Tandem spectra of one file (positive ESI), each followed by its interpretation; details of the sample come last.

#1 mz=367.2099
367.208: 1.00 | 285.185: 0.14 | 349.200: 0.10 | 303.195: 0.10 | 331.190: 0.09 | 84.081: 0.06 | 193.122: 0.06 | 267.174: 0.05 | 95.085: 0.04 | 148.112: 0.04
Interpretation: Neutral losses: H2O to 349.200, 2 H2O to 331.190, CH2O2 + H2O to 303.195. Low-mass fragments fit 148.112 C10H14N+, 95.085 C7H11+, 84.081 C5H10N+. Possible markers: 84.081 (lysine or pipecolate immonium). Ranked ion formulas (unconfirmed): C19H28N4NaO2+, score 0.08. Observed at 176 s.

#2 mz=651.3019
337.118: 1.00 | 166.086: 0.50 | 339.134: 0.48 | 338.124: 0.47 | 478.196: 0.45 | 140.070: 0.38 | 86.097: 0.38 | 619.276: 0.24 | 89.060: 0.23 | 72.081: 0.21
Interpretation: Ion C34H43N4O9+, likely [M+H]+ of C34H42N4O9; structure open. Observed at 173 s.
Fragment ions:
- m/z 72.081 C4H10N+
- m/z 86.097 C5H12N+
- m/z 140.070 C7H10NO2+
- m/z 166.086 C9H12NO2+
- m/z 337.118 C19H17N2O4+
- m/z 339.134 C19H19N2O4+
- m/z 478.196 C26H28N3O6+
- m/z 619.276 C33H39N4O8+

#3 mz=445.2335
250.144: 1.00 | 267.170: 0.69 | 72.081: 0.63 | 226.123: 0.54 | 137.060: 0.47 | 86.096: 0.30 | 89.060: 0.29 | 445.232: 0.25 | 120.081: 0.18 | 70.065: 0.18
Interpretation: [M+H]+ of C24H32N2O6; best candidate, uncertain: JBIR-94, COc1cc(CCC(=O)NCCCCNC(=O)CCc2ccc(O)c(OC)c2)ccc1O. Likely class: Phenols. Observed at 170 s.
Candidates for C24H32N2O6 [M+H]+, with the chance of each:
- JBIR-94, COc1cc(CCC(=O)NCCCCNC(=O)CCc2ccc(O)c(OC)c2)ccc1O (0.62)
- something else (0.38)
Fragment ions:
- m/z 70.065 C4H8N+
- m/z 72.081 C4H10N+
- m/z 86.096 C5H12N+
- m/z 120.081 C8H10N+
- m/z 137.060 C8H9O2+
- m/z 226.123 C15H16NO+
- m/z 250.144 C14H20NO3+
- m/z 267.170 C14H23N2O3+
- m/z 445.232 C24H33N2O6+ precursor

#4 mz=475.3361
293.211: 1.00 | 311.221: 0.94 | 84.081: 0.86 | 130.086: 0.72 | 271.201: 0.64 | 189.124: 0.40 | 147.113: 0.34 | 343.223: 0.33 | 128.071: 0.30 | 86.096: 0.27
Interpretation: Best ion formula, uncertain: C24H47N2O7+. Observed at 180 s.
Fragment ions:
- m/z 84.081 C5H10N+
- m/z 86.096 C5H12N+
- m/z 128.071 C6H10NO2+
- m/z 130.086 C6H12NO2+
- m/z 147.113 C6H15N2O2+
- m/z 189.124 C8H17N2O3+
- m/z 271.201 C14H27N2O3+
- m/z 311.221 C18H31O4+
- m/z 343.223 C17H31N2O5+

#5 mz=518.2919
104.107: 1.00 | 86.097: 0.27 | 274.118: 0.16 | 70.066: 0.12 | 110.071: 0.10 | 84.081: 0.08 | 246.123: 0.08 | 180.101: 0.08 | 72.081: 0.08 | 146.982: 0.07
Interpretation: Low-mass fragments fit 104.107 C5H14NO+, 86.097 C5H12N+, 84.081 C5H10N+, 72.081 C4H10N+, 70.066 C4H8N+. Possible markers: 104.107 (choline), 86.097 (leucine or isoleucine immonium). Observed at 184 s.

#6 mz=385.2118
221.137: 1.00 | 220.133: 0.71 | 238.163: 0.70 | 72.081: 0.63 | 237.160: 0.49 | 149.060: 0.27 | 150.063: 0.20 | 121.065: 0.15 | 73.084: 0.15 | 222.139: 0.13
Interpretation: Composition C22H29N2O4+; not identified further. Observed at 179 s.
Fragment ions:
- m/z 72.081 C4H10N+
- m/z 121.065 C8H9O+
- m/z 149.060 C9H9O2+
- m/z 220.133 C13H18NO2+
- m/z 237.160 C13H21N2O2+

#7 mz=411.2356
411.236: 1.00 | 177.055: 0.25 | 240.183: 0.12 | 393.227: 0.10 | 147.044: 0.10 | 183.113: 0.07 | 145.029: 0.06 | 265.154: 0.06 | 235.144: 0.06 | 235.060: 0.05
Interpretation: Unknown. Observed at 182 s.

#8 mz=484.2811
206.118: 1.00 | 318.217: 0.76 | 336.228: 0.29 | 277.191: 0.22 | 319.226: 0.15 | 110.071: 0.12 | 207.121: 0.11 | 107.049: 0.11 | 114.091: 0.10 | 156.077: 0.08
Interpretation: [M+H]+ of C27H37N3O5; best candidate, uncertain: CC(=O)NCCCCN(CCCNC(=O)CCc1ccc(O)cc1)C(=O)CCc1ccc(O)cc1. This scan alone may not settle the call. Observed at 169 s.
Candidates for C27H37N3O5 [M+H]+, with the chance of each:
- CC(=O)NCCCCN(CCCNC(=O)CCc1ccc(O)cc1)C(=O)CCc1ccc(O)cc1 (0.57)
- something else (0.43)
Fragment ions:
- m/z 107.049 C7H7O+
- m/z 110.071 C5H8N3+
- m/z 114.091 C6H12NO+
- m/z 156.077 C6H10N3O2+
- m/z 206.118 C12H16NO2+
- m/z 277.191 C16H25N2O2+
- m/z 318.217 C18H28N3O2+
- m/z 319.226 C20H31O3+
- m/z 336.228 C18H30N3O3+

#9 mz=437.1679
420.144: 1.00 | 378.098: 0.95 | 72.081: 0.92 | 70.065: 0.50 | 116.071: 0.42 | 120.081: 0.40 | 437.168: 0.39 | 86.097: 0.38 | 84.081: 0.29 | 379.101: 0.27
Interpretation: Best ion formula, uncertain: C24H25N2O6+. This scan alone may not settle the call. Observed at 174 s.
Fragment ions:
- m/z 70.065 C4H8N+
- m/z 72.081 C4H10N+
- m/z 84.081 C5H10N+
- m/z 86.097 C5H12N+
- m/z 116.071 C5H10NO2+
- m/z 120.081 C8H10N+
- m/z 378.098 C21H16NO6+
- m/z 420.144 C24H22NO6+
- m/z 437.168 C24H25N2O6+ precursor

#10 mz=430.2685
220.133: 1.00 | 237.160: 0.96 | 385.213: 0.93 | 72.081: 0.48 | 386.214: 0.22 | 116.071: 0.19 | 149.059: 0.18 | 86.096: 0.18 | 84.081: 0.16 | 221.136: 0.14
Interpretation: Neutral losses: C2H7N to 385.213. Low-mass fragments fit 116.071 C5H10NO2+, 86.096 C5H12N+, 84.081 C5H10N+, 72.081 C4H10N+. Possible markers: 86.096 (leucine or isoleucine immonium), 84.081 (lysine or pipecolate immonium). Ranked ion formulas (unconfirmed): C24H36N3O4+, score 0.08. Observed at 181 s.

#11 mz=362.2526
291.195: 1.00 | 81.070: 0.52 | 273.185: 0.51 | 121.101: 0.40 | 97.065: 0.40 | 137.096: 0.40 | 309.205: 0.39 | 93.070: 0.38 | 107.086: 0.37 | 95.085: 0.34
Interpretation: Ion C18H36NO6+, likely [M+NH4]+ of C18H32O6; structure open. This scan alone may not settle the call. Observed at 180 s.
Candidates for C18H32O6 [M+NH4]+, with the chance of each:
- delta14-10-PhytoF, CCC(O)C=CC1OC(C(O)CCCCCCCC(=O)O)CC1O (0.11)
- delta14-9-PhytoF, CCC(O)C=CC(O)C1CC(O)C(CCCCCCCC(=O)O)O1 (0.06)
- FA 18:2+4O, CCC(O)C1CC(O)C(C=CC(O)CCCCCCCC(=O)O)O1 (0.05)
- delta10-13-PhytoF, CCC1OC(C(O)C=CC(O)CCCCCCCC(=O)O)CC1O (0.04)
- something else (0.74)
Fragment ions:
- m/z 81.070 C6H9+
- m/z 93.070 C7H9+
- m/z 95.085 C7H11+
- m/z 97.065 C6H9O+
- m/z 107.086 C8H11+
- m/z 137.096 C9H13O+
- m/z 273.185 C18H25O2+
- m/z 291.195 C18H27O3+
- m/z 309.205 C18H29O4+

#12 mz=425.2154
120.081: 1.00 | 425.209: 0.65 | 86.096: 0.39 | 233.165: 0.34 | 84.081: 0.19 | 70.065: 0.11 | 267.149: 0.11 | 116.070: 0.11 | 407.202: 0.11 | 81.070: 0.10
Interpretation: Low-mass fragments fit 120.081 C8H10N+, 116.070 C5H10NO2+, 86.096 C5H12N+, 84.081 C5H10N+, 81.070 C6H9+, 70.065 C4H8N+. Possible markers: 120.081 (phenylalanine immonium), 86.096 (leucine or isoleucine immonium), 84.081 (lysine or pipecolate immonium). Observed at 184 s.

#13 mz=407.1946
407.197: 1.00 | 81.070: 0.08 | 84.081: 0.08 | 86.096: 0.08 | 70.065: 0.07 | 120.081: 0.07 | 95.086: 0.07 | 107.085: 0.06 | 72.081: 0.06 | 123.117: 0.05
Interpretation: Low-mass fragments fit 123.117 C9H15+, 120.081 C8H10N+, 107.085 C8H11+, 95.086 C7H11+, 86.096 C5H12N+, 84.081 C5H10N+, 81.070 C6H9+, 72.081 C4H10N+, 70.065 C4H8N+. Possible markers: 120.081 (phenylalanine immonium), 86.096 (leucine or isoleucine immonium), 84.081 (lysine or pipecolate immonium). Observed at 174 s.

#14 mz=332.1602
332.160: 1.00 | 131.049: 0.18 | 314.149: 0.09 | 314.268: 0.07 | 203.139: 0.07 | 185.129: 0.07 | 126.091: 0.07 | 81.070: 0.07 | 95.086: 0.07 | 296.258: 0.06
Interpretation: Best ion formula, uncertain: C17H22N3O4+. This scan alone may not settle the call. Observed at 176 s.
Candidates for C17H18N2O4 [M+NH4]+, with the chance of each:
- DMCM, CCc1c(C(=O)OC)ncc2[nH]c3cc(OC)c(OC)cc3c12 (0.26)
- something else (0.74)
Fragment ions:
- m/z 81.070 C6H9+
- m/z 95.086 C7H11+
- m/z 126.091 C7H12NO+
- m/z 131.049 C9H7O+
- m/z 185.129 C9H17N2O2+
- m/z 314.149 C17H20N3O3+
- m/z 332.160 C17H22N3O4+ precursor

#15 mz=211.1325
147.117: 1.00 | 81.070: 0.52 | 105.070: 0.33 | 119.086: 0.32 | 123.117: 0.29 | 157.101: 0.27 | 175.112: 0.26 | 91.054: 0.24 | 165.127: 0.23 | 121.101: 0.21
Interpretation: Tentatively the lipid FA 12:2;O2 (C12H20O4, [M+H-H2O]+). Observed at 170 s.
Fragment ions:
- m/z 81.070 C6H9+
- m/z 91.054 C7H7+
- m/z 105.070 C8H9+
- m/z 119.086 C9H11+
- m/z 123.117 C9H15+
- m/z 147.117 C11H15+
- m/z 157.101 C12H13+
- m/z 165.127 C11H17O+
- m/z 175.112 C12H15O+

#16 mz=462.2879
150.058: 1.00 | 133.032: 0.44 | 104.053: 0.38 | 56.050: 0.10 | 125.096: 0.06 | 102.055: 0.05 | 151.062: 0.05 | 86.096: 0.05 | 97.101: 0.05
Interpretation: Best ion formula, uncertain: C23H44NO6S+. Observed at 177 s.
Fragment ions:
- m/z 56.050 C3H6N+
- m/z 86.096 C5H12N+
- m/z 97.101 C7H13+
- m/z 102.055 C4H8NO2+
- m/z 104.053 C4H10NS+
- m/z 125.096 C8H13O+
- m/z 133.032 C5H9O2S+
- m/z 150.058 C5H12NO2S+

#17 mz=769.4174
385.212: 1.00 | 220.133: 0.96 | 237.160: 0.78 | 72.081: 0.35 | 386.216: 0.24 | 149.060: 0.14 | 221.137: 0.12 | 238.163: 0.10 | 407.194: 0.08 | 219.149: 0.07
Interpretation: Best ion formula, uncertain: C44H57N4O8+. Observed at 178 s.
Fragment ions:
- m/z 72.081 C4H10N+
- m/z 149.060 C9H9O2+
- m/z 219.149 C13H19N2O+
- m/z 220.133 C13H18NO2+
- m/z 237.160 C13H21N2O2+
- m/z 385.212 C22H29N2O4+

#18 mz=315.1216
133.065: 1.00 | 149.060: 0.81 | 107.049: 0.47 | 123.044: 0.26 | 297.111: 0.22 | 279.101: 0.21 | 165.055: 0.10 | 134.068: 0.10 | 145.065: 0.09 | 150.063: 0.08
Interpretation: [M+H]+ of C18H18O5; a weak lead is 6-Hydroxyenterolactone, O=C1OCC(Cc2cccc(O)c2)C1Cc1cc(O)ccc1O or something close to it. Likely class: Furanoid lignans. Observed at 182 s.
Candidates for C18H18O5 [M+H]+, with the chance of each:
- 5-Hydroxyenterolactone, O=C1OCC(Cc2cccc(O)c2)C1Cc1cc(O)cc(O)c1 (0.26)
- 4'-Hydroxyenterolactone, O=C1OCC(Cc2ccc(O)c(O)c2)C1Cc1cccc(O)c1 (0.10)
- 4-Hydroxyenterolactone, O=C1OCC(Cc2cccc(O)c2)C1Cc1ccc(O)c(O)c1 (0.08)
- 6'-Hydroxyenterolactone, O=C1OCC(Cc2cc(O)ccc2O)C1Cc1cccc(O)c1 (0.04)
- 6-Hydroxyenterolactone, O=C1OCC(Cc2cccc(O)c2)C1Cc1cc(O)ccc1O (0.04)
- something else (0.48)
Fragment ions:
- m/z 107.049 C7H7O+
- m/z 123.044 C7H7O2+
- m/z 133.065 C9H9O+
- m/z 145.065 C10H9O+
- m/z 149.060 C9H9O2+
- m/z 165.055 C9H9O3+
- m/z 279.101 C18H15O3+
- m/z 297.111 C18H17O4+

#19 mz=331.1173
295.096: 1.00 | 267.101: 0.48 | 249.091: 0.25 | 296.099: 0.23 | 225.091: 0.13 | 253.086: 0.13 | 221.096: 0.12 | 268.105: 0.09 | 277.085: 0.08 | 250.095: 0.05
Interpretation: Best ion formula, uncertain: C18H19O6+. Another ion of the same compound would help confirm this. Observed at 172 s.
Fragment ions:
- m/z 221.096 C16H13O+
- m/z 225.091 C15H13O2+
- m/z 249.091 C17H13O2+
- m/z 253.086 C16H13O3+
- m/z 267.101 C17H15O3+
- m/z 277.085 C18H13O3+
- m/z 295.096 C18H15O4+

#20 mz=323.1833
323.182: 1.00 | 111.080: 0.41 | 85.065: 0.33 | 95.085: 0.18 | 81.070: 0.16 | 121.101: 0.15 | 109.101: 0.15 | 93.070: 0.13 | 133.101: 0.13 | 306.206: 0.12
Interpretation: Low-mass fragments fit 109.101 C8H13+, 95.085 C7H11+, 93.070 C7H9+, 85.065 C5H9O+, 81.070 C6H9+. Observed at 183 s.

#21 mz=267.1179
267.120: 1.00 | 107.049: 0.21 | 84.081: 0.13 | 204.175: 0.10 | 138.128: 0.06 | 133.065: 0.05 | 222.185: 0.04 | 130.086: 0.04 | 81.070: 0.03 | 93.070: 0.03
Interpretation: Low-mass fragments fit 138.128 C9H16N+, 93.070 C7H9+, 84.081 C5H10N+, 81.070 C6H9+. Possible markers: 84.081 (lysine or pipecolate immonium). Observed at 180 s.

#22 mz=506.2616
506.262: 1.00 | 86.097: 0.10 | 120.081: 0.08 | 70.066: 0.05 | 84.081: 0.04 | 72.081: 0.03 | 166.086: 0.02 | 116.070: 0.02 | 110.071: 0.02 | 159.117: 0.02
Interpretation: Low-mass fragments fit 159.117 C12H15+, 120.081 C8H10N+, 116.070 C5H10NO2+, 110.071 C5H8N3+, 86.097 C5H12N+, 84.081 C5H10N+, 72.081 C4H10N+, 70.066 C4H8N+. Possible markers: 120.081 (phenylalanine immonium), 110.071 (histidine immonium), 86.097 (leucine or isoleucine immonium). Observed at 169 s.

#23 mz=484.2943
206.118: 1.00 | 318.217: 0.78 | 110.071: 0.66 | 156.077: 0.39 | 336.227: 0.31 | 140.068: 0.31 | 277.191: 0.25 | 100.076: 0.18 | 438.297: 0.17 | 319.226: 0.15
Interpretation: No confident match or formula. Observed at 175 s.

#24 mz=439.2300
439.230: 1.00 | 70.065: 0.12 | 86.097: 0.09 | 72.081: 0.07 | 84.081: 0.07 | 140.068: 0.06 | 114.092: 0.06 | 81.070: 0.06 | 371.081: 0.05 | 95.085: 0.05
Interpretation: Low-mass fragments fit 114.092 C6H12NO+, 95.085 C7H11+, 86.097 C5H12N+, 84.081 C5H10N+, 81.070 C6H9+, 72.081 C4H10N+, 70.065 C4H8N+. Possible markers: 86.097 (leucine or isoleucine immonium), 84.081 (lysine or pipecolate immonium), 70.065 (proline immonium). Observed at 181 s.

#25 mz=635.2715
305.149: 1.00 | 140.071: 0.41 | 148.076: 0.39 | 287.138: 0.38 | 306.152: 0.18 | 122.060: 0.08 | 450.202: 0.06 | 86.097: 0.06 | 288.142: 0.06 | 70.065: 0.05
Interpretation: Ion C33H39N4O9+, likely [M+H]+ of C33H38N4O9; structure open. This scan alone may not settle the call. Observed at 171 s.
Fragment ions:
- m/z 70.065 C4H8N+
- m/z 86.097 C5H12N+
- m/z 122.060 C7H8NO+
- m/z 140.071 C7H10NO2+
- m/z 148.076 C9H10NO+
- m/z 287.138 C16H19N2O3+
- m/z 305.149 C16H21N2O4+
- m/z 450.202 C25H28N3O5+

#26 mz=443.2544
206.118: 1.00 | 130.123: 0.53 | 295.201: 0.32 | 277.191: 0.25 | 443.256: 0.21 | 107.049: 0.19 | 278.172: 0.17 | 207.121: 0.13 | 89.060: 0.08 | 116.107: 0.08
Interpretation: Ion C25H35N2O5+, likely [M+H]+ of C25H34N2O5; structure open. Observed at 168 s.
Candidates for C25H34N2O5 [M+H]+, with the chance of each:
- O=C(CCc1ccc(O)cc1)NCCCN(CCCCO)C(=O)CCc1ccc(O)cc1 (in silico) (0.18)
- something else (0.82)
Fragment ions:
- m/z 107.049 C7H7O+
- m/z 116.107 C6H14NO+
- m/z 130.123 C7H16NO+
- m/z 206.118 C12H16NO2+
- m/z 277.191 C16H25N2O2+
- m/z 295.201 C16H27N2O3+
- m/z 443.256 C25H35N2O5+ precursor

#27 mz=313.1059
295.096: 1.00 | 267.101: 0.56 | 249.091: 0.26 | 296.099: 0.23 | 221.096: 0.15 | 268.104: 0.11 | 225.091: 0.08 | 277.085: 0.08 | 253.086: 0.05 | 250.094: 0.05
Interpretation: Ion C18H17O5+, likely [M+H]+ of C18H16O5; structure open. Observed at 172 s.
Fragment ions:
- m/z 221.096 C16H13O+
- m/z 225.091 C15H13O2+
- m/z 249.091 C17H13O2+
- m/z 253.086 C16H13O3+
- m/z 267.101 C17H15O3+
- m/z 277.085 C18H13O3+
- m/z 295.096 C18H15O4+

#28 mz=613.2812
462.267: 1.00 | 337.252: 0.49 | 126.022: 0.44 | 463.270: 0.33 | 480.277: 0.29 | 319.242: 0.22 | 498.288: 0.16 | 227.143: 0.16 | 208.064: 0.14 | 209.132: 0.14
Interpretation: [M+NH4]+ of C26H45NO10S2; a weak lead is 3-Sulfocholyltaurine, CC(CCC(=O)NCCS(=O)(=O)O)C1CCC2C3C(O)CC4CC(OS(=O)(=O)O)CCC4(C)C3CC(O)C12C or something close to it. Likely class: Steroids and steroid derivatives. Observed at 184 s.
Candidates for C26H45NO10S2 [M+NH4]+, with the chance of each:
- 3-Sulfocholyltaurine, CC(CCC(=O)NCCS(=O)(=O)O)C1CCC2C3C(O)CC4CC(OS(=O)(=O)O)CCC4(C)C3CC(O)C12C (0.28)
- CC(CCC(=O)NCCS(=O)(=O)O)C1CCC2C3C(OS(=O)(=O)O)CC4CC(O)CCC4(C)C3CC(O)C12C (0.14)
- CC(CCC(=O)NCCS(=O)(=O)O)C1CCC2C3C(O)CC4CC(O)CCC4(C)C3CC(OS(=O)(=O)O)C12C (in silico) (0.03)
- something else (0.55)
Fragment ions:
- m/z 126.022 C2H8NO3S+
- m/z 208.064 C7H14NO4S+
- m/z 227.143 C16H19O+
- m/z 462.267 C22H40NO9+
- m/z 480.277 C22H42NO10+

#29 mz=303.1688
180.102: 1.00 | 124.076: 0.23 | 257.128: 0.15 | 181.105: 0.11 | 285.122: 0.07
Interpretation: Best ion formula, uncertain: C17H23N2O3+. Observed at 181 s.
Fragment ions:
- m/z 124.076 C7H10NO+
- m/z 180.102 C10H14NO2+
- m/z 257.128 C15H17N2O2+

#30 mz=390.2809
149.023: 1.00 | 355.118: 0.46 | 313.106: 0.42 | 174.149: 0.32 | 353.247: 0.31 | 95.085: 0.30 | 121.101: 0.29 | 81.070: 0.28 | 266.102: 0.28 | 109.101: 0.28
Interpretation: Low-mass fragments fit 109.101 C8H13+, 95.085 C7H11+, 81.070 C6H9+. Observed at 181 s.

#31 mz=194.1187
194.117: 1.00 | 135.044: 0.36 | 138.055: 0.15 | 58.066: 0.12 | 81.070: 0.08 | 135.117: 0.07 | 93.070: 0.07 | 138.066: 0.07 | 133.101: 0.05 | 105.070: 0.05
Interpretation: Ion C11H16NO2+, likely [M+H]+ of C11H15NO2; structure open. This scan alone may not settle the call. Observed at 183 s.
Candidates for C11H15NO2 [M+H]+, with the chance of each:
- 4-(Butylamino)benzoic acid, CCCCNc1ccc(C(=O)O)cc1 (0.14)
- something else (0.86)
Fragment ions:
- m/z 58.066 C3H8N+
- m/z 81.070 C6H9+
- m/z 93.070 C7H9+
- m/z 105.070 C8H9+
- m/z 135.044 C8H7O2+
- m/z 135.117 C10H15+
- m/z 138.055 C7H8NO2+
- m/z 194.117 C11H16NO2+ precursor

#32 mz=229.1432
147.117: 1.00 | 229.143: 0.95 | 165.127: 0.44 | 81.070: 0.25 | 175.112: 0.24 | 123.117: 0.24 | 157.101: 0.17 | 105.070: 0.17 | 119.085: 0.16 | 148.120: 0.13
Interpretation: Likely the lipid FA 12:2;O2 (C12H20O4, [M+H]+). Observed at 170 s.
Fragment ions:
- m/z 81.070 C6H9+
- m/z 105.070 C8H9+
- m/z 119.085 C9H11+
- m/z 123.117 C9H15+
- m/z 147.117 C11H15+
- m/z 157.101 C12H13+
- m/z 165.127 C11H17O+
- m/z 175.112 C12H15O+
- m/z 229.143 C12H21O4+ precursor

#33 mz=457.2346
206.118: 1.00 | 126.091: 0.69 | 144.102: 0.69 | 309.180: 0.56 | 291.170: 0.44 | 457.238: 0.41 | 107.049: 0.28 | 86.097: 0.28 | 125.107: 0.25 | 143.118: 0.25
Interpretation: Best ion formula, uncertain: C25H33N2O6+. Observed at 168 s.
Candidates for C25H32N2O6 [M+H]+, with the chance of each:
- O=C(O)CCCN(CCCNC(=O)CCc1ccc(O)cc1)C(=O)CCc1ccc(O)cc1 (in silico) (0.12)
- something else (0.88)
Fragment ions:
- m/z 86.097 C5H12N+
- m/z 107.049 C7H7O+
- m/z 125.107 C7H13N2+
- m/z 126.091 C7H12NO+
- m/z 143.118 C7H15N2O+
- m/z 144.102 C7H14NO2+
- m/z 206.118 C12H16NO2+
- m/z 291.170 C16H23N2O3+
- m/z 309.180 C16H25N2O4+
- m/z 457.238 C25H33N2O6+ precursor

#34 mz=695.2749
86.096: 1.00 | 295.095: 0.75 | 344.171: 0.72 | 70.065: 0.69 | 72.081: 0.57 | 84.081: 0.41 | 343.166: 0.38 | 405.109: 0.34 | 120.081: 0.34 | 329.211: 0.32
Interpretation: Low-mass fragments fit 120.081 C8H10N+, 86.096 C5H12N+, 84.081 C5H10N+, 72.081 C4H10N+, 70.065 C4H8N+. Possible markers: 120.081 (phenylalanine immonium), 86.096 (leucine or isoleucine immonium), 84.081 (lysine or pipecolate immonium). Observed at 171 s.

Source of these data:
Sample origin: Mus musculus
Acquired on: Q Exactive
Preparation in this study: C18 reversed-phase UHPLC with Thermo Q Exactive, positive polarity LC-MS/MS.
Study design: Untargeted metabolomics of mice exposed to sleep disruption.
Run details: method: C18 reversed-phase UHPLC, positive mode, Q Exactive; strain: C57BL/6N; treatment: sleep disruption (group not specified)
Dataset: ONR MouseStudy
